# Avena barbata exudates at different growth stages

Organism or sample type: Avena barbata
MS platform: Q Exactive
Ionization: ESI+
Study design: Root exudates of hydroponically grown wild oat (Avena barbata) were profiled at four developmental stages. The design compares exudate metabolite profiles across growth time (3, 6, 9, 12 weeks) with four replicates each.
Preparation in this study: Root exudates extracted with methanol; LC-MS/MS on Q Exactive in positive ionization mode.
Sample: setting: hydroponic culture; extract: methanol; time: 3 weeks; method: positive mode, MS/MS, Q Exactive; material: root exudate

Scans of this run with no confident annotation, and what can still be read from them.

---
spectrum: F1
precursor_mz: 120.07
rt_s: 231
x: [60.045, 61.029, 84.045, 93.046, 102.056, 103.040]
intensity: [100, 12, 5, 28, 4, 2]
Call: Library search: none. No confident formula. By mass alone: 93.046 C5H5N2+.

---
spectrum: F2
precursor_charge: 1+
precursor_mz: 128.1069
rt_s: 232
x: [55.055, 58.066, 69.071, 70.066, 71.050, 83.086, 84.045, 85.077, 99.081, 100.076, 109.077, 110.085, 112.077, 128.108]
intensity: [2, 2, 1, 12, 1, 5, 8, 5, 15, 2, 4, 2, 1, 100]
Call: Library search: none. No confident formula. By mass alone: 99.081 C6H11O+, 85.077 C4H9N2+, 84.045 C4H6NO+, 83.086 C6H11+, 70.066 C4H8N+.

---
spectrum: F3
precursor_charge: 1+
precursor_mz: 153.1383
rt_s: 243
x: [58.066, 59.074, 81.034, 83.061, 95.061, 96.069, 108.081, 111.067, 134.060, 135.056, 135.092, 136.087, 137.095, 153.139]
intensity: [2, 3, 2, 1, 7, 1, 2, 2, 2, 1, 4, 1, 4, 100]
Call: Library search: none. No confident formula. By mass alone: 108.081 C7H10N+, 95.061 C5H7N2+, 83.061 C4H7N2+, 58.066 C3H8N+.
